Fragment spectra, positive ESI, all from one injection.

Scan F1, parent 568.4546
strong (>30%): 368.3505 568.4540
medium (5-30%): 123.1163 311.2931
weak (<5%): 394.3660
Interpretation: By mass alone: 123.1163 C9H15+. Elutes at 38.3 min.

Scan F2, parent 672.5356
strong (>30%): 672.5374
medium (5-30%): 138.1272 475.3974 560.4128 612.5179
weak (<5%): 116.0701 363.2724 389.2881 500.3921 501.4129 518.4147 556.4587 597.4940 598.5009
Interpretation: By mass alone: 138.1272 C9H16N+, 116.0701 C5H10NO2+. Elutes at 38.4 min.

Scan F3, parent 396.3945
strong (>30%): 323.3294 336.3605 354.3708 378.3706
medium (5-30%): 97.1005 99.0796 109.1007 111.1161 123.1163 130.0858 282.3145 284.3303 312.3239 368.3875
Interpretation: By mass alone: 123.1163 C9H15+, 111.1161 C8H15+, 109.1007 C8H13+, 97.1005 C7H13+. Elutes at 38.4 min.

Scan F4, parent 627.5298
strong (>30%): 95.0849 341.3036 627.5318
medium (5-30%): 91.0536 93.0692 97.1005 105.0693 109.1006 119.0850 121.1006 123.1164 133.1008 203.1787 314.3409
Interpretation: By mass alone: 119.0850 C9H11+, 109.1006 C8H13+, 105.0693 C8H9+, 95.0849 C7H11+, 91.0536 C7H7+. Elutes at 38.5 min.

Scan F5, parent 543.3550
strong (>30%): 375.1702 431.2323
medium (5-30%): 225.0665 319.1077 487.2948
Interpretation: Unassigned. Elutes at 38.6 min.

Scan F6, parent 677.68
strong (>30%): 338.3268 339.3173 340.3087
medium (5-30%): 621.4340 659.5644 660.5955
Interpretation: Ion formula probably C44H87N2O2+. The selected precursor is its M+2 isotope peak. Elutes at 38.7 min.

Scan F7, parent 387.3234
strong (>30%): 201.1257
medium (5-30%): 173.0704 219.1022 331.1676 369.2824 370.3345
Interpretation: No confident match or formula. Elutes at 39.1 min.

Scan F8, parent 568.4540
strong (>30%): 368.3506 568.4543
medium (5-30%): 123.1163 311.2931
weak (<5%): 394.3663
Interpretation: By mass alone: 123.1163 C9H15+. Elutes at 39.4 min.

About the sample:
Species: Homo sapiens
Mass spectrometer: LTQ Orbitrap Velos
Sample metadata: method: lipidomics, positive mode, HSS T3 column, LTQ Orbitrap Velos; treatment: mock infection; time: 48 h; extract: MPLEx chloroform phase (lipids); material: primary human microvascular endothelial cells
Dataset: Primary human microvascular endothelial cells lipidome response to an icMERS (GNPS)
